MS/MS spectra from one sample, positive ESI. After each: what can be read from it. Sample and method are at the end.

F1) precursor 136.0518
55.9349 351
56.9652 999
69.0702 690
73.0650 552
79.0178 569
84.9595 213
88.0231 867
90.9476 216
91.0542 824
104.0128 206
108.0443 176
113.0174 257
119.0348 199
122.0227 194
Low-mass fragments fit 108.0443 C6H6NO+, 91.0542 C7H7+, 79.0178 C5H3O+, 73.0650 C4H9O+, 69.0702 C5H9+. Often a marker: 91.0542 (benzyl or tropylium); isomers are possible. Elutes at 0.7 min.

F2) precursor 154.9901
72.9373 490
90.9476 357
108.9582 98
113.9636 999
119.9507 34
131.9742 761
Likely inorganic or metal-containing ion. Elutes at 0.7 min.

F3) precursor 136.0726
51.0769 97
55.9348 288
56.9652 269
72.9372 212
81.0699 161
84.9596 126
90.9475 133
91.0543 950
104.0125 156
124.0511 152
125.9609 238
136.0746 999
Likely inorganic or metal-containing ion. This scan alone may not settle the call. Elutes at 0.9 min.

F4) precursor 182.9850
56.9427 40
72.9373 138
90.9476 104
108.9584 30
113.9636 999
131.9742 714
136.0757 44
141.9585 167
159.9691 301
Likely inorganic or metal-containing ion. Elutes at 0.7 min.

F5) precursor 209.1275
70.0654 113 C4H8N+
72.0810 321 C4H10N+
84.0808 356 C5H10N+
84.9599 94
86.0964 487 C5H12N+
110.0713 70
129.1020 227 C6H13N2O+ loss of C5H4O
164.1069 199 C10H14NO+ loss of CH3NO
167.9768 226
185.9877 118
191.1181 358 C11H15N2O+ loss of H2O
192.1012 408 C11H14NO2+ loss of NH3
203.9383 230
209.1277 999 C11H17N2O2+ precursor
Ion formula C11H17N2O2+; adduct and structure open. This scan alone may not settle the call. Elutes at 0.8 min.

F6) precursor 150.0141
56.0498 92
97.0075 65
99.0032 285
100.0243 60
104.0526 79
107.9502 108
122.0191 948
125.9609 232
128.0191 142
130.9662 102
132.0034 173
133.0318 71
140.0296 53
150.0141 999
Neutral losses: H2O to 132.0034, CO to 122.0191. Elutes at 0.7 min.

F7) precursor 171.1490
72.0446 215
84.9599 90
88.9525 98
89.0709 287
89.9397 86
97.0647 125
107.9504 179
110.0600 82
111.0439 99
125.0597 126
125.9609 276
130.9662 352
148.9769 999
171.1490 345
Ion formula probably C9H19N2O+. Some main peaks are unassigned, so the spectrum may be mixed. Elutes at 0.7 min.

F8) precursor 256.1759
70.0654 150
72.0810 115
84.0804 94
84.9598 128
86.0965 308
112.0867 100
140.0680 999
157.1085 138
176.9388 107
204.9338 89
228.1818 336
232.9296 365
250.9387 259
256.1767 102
Ion formula probably C10H26NO6+. The call may need more than this one scan. Some main peaks are unassigned, so the spectrum may be mixed. Elutes at 0.9 min.

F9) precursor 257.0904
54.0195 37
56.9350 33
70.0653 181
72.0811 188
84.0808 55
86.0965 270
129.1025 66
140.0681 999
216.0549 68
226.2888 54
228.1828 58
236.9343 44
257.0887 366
Low-mass fragments fit 129.1025 C6H13N2O+, 86.0965 C5H12N+, 84.0808 C5H10N+, 72.0811 C4H10N+, 70.0653 C4H8N+. Often a marker: 86.0965 (leucine or isoleucine immonium), 70.0653 (proline immonium); isomers are possible. Elutes at 0.9 min.

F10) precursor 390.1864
84.0444 637 C4H6NO+
84.0810 69 C5H10N+
86.0965 869 C5H12N+
102.0549 473 C4H8NO2+
129.0657 161 C5H9N2O2+
132.1017 999 C6H14NO2+
149.0233 349 C8H5O3+
167.0816 170 C8H11N2O2+
195.0761 256 C9H11N2O3+
197.1283 151 C10H17N2O2+
213.0863 242 C9H13N2O4+
231.0961 240
241.0809 342 C10H13N2O5+
243.1335 213 C11H19N2O4+
Tentatively Glu-Glu-Leu, CC(C)CC(NC(=O)C(CCC(=O)O)NC(=O)C(N)CCC(=O)O)C(=O)O or a related isomer (C16H27N3O8, [M+H]+). Likely class: Polypeptides. Elutes at 1.0 min.
Structure candidates for C16H27N3O8 [M+H]+, most likely first: 0.34 Glu-Glu-Leu, CC(C)CC(NC(=O)C(CCC(=O)O)NC(=O)C(N)CCC(=O)O)C(=O)O | 0.10 Glu-Glu-Ile, CCC(C)C(NC(=O)C(CCC(=O)O)NC(=O)C(N)CCC(=O)O)C(=O)O | 0.56 something else

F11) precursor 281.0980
56.0500 334 C3H6N+
61.0111 118 C2H5S+
70.0654 115 C4H8N+
72.0810 866 C4H10N+
84.0811 210 C5H10N+
86.0964 324 C5H12N+
104.0528 999 C4H10NS+
129.1023 70 C6H13N2O+
130.0860 67 C6H12NO2+
136.0758 408 C8H10NO+
150.0586 171 C5H12NO2S+
182.0807 115
227.9960 66
281.0970 85 C10H21N2O3S2+ precursor
[M+H]+ of C10H20N2O3S2; probably H-met-met-oh, CSCCC(N)C(=O)NC(CCSC)C(=O)O or a near isomer. Likely class: Carboxylic acids and derivatives. Elutes at 0.7 min.
Structure candidates for C10H20N2O3S2 [M+H]+, most likely first: 0.73 H-met-met-oh, CSCCC(N)C(=O)NC(CCSC)C(=O)O | 0.27 something else

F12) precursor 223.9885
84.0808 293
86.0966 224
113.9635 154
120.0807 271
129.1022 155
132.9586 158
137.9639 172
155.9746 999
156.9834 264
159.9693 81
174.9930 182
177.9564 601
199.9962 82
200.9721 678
Likely inorganic or metal-containing ion. Elutes at 0.7 min.

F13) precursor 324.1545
70.0654 255 C4H8N+
72.0810 272 C4H10N+
74.0601 412 C3H8NO+
84.0813 209 C5H10N+
86.0601 304 C4H8NO+
86.0965 238 C5H12N+
113.0709 408 C5H9N2O+
120.0807 999 C8H10N+
131.0815 786 C5H11N2O2+
159.0761 520 C6H11N2O3+
166.0861 935 C9H12NO2+
182.0810 93 C9H12NO3+
296.1963 259
306.1438 117 C15H20N3O4+ loss of H2O
Tentatively Gly-Thr-Phe, CC(O)C(NC(=O)CN)C(=O)NC(Cc1ccccc1)C(=O)O or a related isomer (C15H21N3O5, [M+H]+). Elutes at 1.0 min.
Structure candidates for C15H21N3O5 [M+H]+, most likely first: 0.61 Gly-Thr-Phe, CC(O)C(NC(=O)CN)C(=O)NC(Cc1ccccc1)C(=O)O | 0.05 Thr-Gly-Phe, CC(O)C(N)C(=O)NCC(=O)NC(Cc1ccccc1)C(=O)O | 0.34 something else

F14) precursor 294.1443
70.0654 101 C4H8N+
83.0605 547 C4H7N2+
84.0444 511 C4H6NO+
84.0807 112 C5H10N+
86.0965 165 C5H12N+
88.0393 190 C3H6NO2+
101.0708 154 C4H9N2O+
120.0807 923 C8H10N+
166.0862 754 C9H12NO2+
200.0917 163 C9H14NO4+ loss of C5H6N2
230.1290 102 C13H16N3O+ loss of CH2O2 + H2O
231.1129 474 C13H15N2O2+ loss of CH5NO2
276.1338 999 C14H18N3O3+ loss of H2O
277.1155 339
Tentatively Gln-Phe, NC(=O)CCC(N)C(=O)NC(Cc1ccccc1)C(=O)O or a related isomer (C14H19N3O4, [M+H]+). Likely class: Carboxylic acids and derivatives. Elutes at 0.8 min.
Structure candidates for C14H19N3O4 [M+H]+, most likely first: 0.68 Gln-Phe, NC(=O)CCC(N)C(=O)NC(Cc1ccccc1)C(=O)O | 0.32 something else

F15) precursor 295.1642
69.0703 63 C5H9+
72.0810 51 C4H10N+
84.0445 100 C4H6NO+
84.0808 53 C5H10N+
86.0964 999 C5H12N+
120.0807 258 C8H10N+
136.0756 50 C8H10NO+
165.0542 30
166.0861 147 C9H12NO2+
177.1017 38
182.0815 70 C9H12NO3+
231.1124 82 C13H15N2O2+ loss of C2H8O2
277.1164 59
295.1641 72 C15H23N2O4+ precursor
Tentatively H-Leu-Tyr-OH, CC(C)CC(N)C(=O)NC(Cc1ccc(O)cc1)C(=O)O or a related isomer (C15H22N2O4, [M+H]+). Likely class: Carboxylic acids and derivatives. Elutes at 0.9 min.
Structure candidates for C15H22N2O4 [M+H]+, most likely first: 0.55 H-Leu-Tyr-OH, CC(C)CC(N)C(=O)NC(Cc1ccc(O)cc1)C(=O)O | 0.11 Ile-Tyr, CCC(C)C(N)C(=O)NC(Cc1ccc(O)cc1)C(=O)O | 0.34 something else

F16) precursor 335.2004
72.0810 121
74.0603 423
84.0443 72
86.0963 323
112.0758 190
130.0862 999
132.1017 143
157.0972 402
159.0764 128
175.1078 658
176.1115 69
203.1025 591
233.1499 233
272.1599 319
Ranked ion formulas (unconfirmed): C15H31N2O4S+ 0.08. Low-mass fragments fit 159.0764 C6H11N2O3+, 157.0972 C7H13N2O2+, 130.0862 C6H12NO2+, 112.0758 C6H10NO+, 86.0963 C5H12N+, 84.0443 C4H6NO+, 74.0603 C3H8NO+, 72.0810 C4H10N+. Often a marker: 86.0963 (leucine or isoleucine immonium); isomers are possible. Elutes at 1.0 min.

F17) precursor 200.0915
55.9348 141
86.0965 128
123.0439 191 C7H7O2+ loss of C2H7NO2
128.9507 532
131.9741 204
135.9453 193
137.0596 457 C8H9O2+ loss of CH5NO2
146.9613 547
149.9846 163
153.9559 199
158.9611 155
165.0546 999 C9H9O3+ loss of H2O + NH3
183.0652 841 C9H11O4+ loss of NH3
200.0920 152 C9H14NO4+ precursor
Ion formula probably C9H14NO4+. Elutes at 0.7 min.

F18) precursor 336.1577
60.0450 48 C2H6NO+
70.0654 56 C4H8N+
72.0811 257 C4H10N+
86.0964 160 C5H12N+
87.0553 109 C3H7N2O+
104.0529 57 C4H10NS+
110.0713 48 C5H8N3+
114.0913 129 C6H12NO+
116.0705 52 C5H10NO2+
122.0599 56 C7H8NO+
150.0581 163 C5H12NO2S+
159.1128 999 C7H15N2O2+
187.1073 179 C8H15N2O3+
281.1489 159
Tentatively Ser-Val-Met, CSCCC(NC(=O)C(NC(=O)C(N)CO)C(C)C)C(=O)O or a related isomer (C13H25N3O5S, [M+H]+). Likely class: Carboxylic acids and derivatives. Elutes at 0.7 min.
Structure candidates for C13H25N3O5S [M+H]+, most likely first: 0.62 Ser-Val-Met, CSCCC(NC(=O)C(NC(=O)C(N)CO)C(C)C)C(=O)O | 0.38 something else

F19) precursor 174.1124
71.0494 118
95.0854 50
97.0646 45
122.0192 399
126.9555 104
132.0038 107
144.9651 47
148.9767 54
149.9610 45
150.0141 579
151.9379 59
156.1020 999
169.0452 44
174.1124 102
Ion C8H16NO3+, likely [M+H]+ of C8H15NO3; structure open. Elutes at 0.9 min.

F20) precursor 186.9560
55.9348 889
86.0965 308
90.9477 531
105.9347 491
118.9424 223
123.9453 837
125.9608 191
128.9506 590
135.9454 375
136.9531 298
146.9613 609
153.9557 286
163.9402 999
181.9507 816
Likely inorganic or metal-containing ion. Elutes at 1.0 min.

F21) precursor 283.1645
55.0547 35 C4H7+
70.0654 47 C4H8N+
72.0810 44 C4H10N+
74.0603 24 C3H8NO+
83.0603 89 C4H7N2+
84.0809 30 C5H10N+
86.0965 42 C5H12N+
89.0598 31
101.0598 42 C5H9O2+
120.0806 123 C8H10N+
136.0752 25 C8H10NO+
183.1129 153 C9H15N2O2+
218.9362 24
283.1647 999 C14H23N2O4+ precursor
Ion formula probably C14H23N2O4+. This scan alone may not settle the call. Elutes at 0.9 min.

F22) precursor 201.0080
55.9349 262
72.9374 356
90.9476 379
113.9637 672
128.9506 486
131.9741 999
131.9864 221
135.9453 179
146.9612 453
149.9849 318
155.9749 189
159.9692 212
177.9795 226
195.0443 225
Likely inorganic or metal-containing ion. Elutes at 1.0 min.

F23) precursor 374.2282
72.0810 107 C4H10N+
86.0964 999 C5H12N+
148.0599 34
159.0766 30
187.0713 33
189.1231 43 C8H17N2O3+
199.1805 406 C11H23N2O+
227.1756 131 C12H23N2O2+
Tentatively Ile-Ile-Glu, CCC(C)C(N)C(=O)NC(C(=O)NC(CCC(=O)O)C(=O)O)C(C)CC or a related isomer (C17H31N3O6, [M+H]+). Elutes at 0.9 min.
Structure candidates for C17H31N3O6 [M+H]+, most likely first: 0.16 Ile-Ile-Glu, CCC(C)C(N)C(=O)NC(C(=O)NC(CCC(=O)O)C(=O)O)C(C)CC | 0.10 Leu-Leu-Glu, CC(C)CC(N)C(=O)NC(CC(C)C)C(=O)NC(CCC(=O)O)C(=O)O | 0.07 Ile-Leu-Glu, CCC(C)C(N)C(=O)NC(CC(C)C)C(=O)NC(CCC(=O)O)C(=O)O | 0.05 Leu-Ile-Glu, CCC(C)C(NC(=O)C(N)CC(C)C)C(=O)NC(CCC(=O)O)C(=O)O | 0.62 something else

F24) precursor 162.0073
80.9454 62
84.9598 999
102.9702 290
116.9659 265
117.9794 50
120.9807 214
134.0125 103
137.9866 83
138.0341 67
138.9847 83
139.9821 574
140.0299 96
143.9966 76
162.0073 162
Likely inorganic or metal-containing ion. Elutes at 1.0 min.

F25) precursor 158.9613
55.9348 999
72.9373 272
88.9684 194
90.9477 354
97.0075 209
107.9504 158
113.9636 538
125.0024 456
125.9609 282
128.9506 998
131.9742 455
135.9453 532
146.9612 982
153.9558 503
Likely inorganic or metal-containing ion. Elutes at 0.7 min.

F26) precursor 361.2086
72.0810 487 C4H10N+
74.0604 354 C3H8NO+
83.0604 179 C4H7N2+
84.0445 299 C4H6NO+
86.0965 999 C5H12N+
129.1020 183 C6H13N2O+
132.1017 611 C6H14NO2+
140.0686 810 C5H8N4O+•
184.1082 361 C8H14N3O2+
185.0920 267 C8H13N2O3+
212.1026 289 C9H14N3O3+
215.1391 181 C10H19N2O3+
230.1137 255 C9H16N3O4+
343.1969 475 C15H27N4O5+ loss of H2O
Tentatively Gln-Thr-Leu, CC(C)CC(NC(=O)C(NC(=O)C(N)CCC(N)=O)C(C)O)C(=O)O or a related isomer (C15H28N4O6, [M+H]+). Elutes at 0.7 min.
Structure candidates for C15H28N4O6 [M+H]+, most likely first: 0.30 Gln-Thr-Leu, CC(C)CC(NC(=O)C(NC(=O)C(N)CCC(N)=O)C(C)O)C(=O)O | 0.11 Gln-Thr-Ile, CCC(C)C(NC(=O)C(NC(=O)C(N)CCC(N)=O)C(C)O)C(=O)O | 0.59 something else

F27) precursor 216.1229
55.0546 43 C4H7+
70.0654 71 C4H8N+
72.0810 372 C4H10N+
74.0604 34
84.0809 106 C5H10N+
86.0965 279 C5H12N+
101.0599 43 C5H9O2+
116.0707 36
129.1022 97
156.1019 999 C8H14NO2+ loss of C2H4O2
157.0258 177
174.1123 430 C8H16NO3+ loss of C2H2O
216.1232 110 C10H18NO4+ precursor
Ion C10H18NO4+, likely [M+H]+ of C10H17NO4; structure open. Elutes at 0.9 min.

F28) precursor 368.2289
70.0656 44 C4H8N+
72.0811 177 C4H10N+
83.0606 50 C4H7N2+
86.0964 53 C5H12N+
110.0713 999 C5H8N3+
120.0807 81 C8H10N+
129.1027 45 C6H13N2O+
138.0661 42 C6H8N3O+
164.1182 247 C9H14N3+
172.0761 50 C11H10NO+
192.8639 42
209.1397 735 C10H17N4O+
237.1349 363 C11H17N4O2+
368.2304 101 C17H30N5O4+ precursor
Ion C17H30N5O4+, likely [M+H]+ of C17H29N5O4; structure open. Elutes at 0.8 min.
Structure candidates for C17H29N5O4 [M+H]+, most likely first: 0.17 CCC(C)C(NC(=O)C(NC(=O)C(N)Cc1cnc[nH]1)C(C)C)C(=O)O | 0.06 CC(C)CC(NC(=O)C(NC(=O)C(N)Cc1cnc[nH]1)C(C)C)C(=O)O | 0.77 something else

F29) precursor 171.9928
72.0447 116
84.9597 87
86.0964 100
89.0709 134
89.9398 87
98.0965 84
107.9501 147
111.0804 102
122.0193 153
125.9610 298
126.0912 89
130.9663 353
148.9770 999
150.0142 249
Likely inorganic or metal-containing ion. Elutes at 0.7 min.

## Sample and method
Organism or sample type: Rattus norvegicus
Instrument: maXis
Material: feces
Method: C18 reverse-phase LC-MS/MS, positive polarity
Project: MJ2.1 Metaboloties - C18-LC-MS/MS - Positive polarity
